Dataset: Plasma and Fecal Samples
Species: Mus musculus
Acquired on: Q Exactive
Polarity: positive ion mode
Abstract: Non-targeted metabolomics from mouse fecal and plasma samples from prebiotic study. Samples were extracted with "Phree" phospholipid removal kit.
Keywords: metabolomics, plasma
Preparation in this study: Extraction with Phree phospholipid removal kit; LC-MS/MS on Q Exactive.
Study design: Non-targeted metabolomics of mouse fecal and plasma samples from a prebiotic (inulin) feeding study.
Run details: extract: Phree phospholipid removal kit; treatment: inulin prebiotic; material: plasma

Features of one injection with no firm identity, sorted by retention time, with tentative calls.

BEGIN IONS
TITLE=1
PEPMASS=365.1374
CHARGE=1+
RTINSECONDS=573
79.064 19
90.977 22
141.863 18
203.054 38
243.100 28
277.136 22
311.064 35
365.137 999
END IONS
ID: Tentative composition C20H22NaO5+. A better scan would help confirm this.

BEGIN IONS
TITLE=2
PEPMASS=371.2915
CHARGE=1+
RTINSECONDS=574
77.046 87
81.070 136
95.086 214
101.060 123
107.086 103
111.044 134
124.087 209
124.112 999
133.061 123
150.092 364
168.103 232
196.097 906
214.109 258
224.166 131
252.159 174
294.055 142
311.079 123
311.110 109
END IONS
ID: Likely 4-amino-2-(hexadecanoylamino)-4-oxobutanoic acid, CCCCCCCCCCCCCCCC(=O)NC(CC(N)=O)C(=O)O or a close isomer (C20H38N2O4, [M+H]+). A better scan would help confirm this.
Assigned peaks: 81.070 C6H9+; 95.086 C7H11+; 101.060 C5H9O2+; 107.086 C8H11+; 111.044 C6H7O2+; 124.112 C8H14N+; 133.061 C4H9N2O3+; 150.092 C9H12NO+; 168.103 C9H14NO2+; 196.097 C10H14NO3+; 214.109 C10H16NO4+; 224.166 C13H22NO2+
Structure candidates for C20H38N2O4 [M+H]+, most likely first: 0.45 4-amino-2-(hexadecanoylamino)-4-oxobutanoic acid, CCCCCCCCCCCCCCCC(=O)NC(CC(N)=O)C(=O)O; 0.55 something else

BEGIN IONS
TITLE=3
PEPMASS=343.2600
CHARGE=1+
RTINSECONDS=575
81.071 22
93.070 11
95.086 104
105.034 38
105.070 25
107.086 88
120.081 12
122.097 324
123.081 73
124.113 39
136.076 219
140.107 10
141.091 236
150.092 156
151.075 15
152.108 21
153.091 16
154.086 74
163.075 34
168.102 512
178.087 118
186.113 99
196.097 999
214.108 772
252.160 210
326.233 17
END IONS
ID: C18H35N2O4+; most likely C18H31NO4 as [M+NH4]+. No structure assigned.
Assigned peaks: 95.086 C7H11+; 107.086 C8H11+; 122.097 C8H12N+; 123.081 C8H11O+; 136.076 C8H10NO+; 141.091 C8H13O2+; 150.092 C9H12NO+; 154.086 C8H12NO2+; 168.102 C9H14NO2+; 178.087 C10H12NO2+; 186.113 C9H16NO3+; 214.108 C10H16NO4+
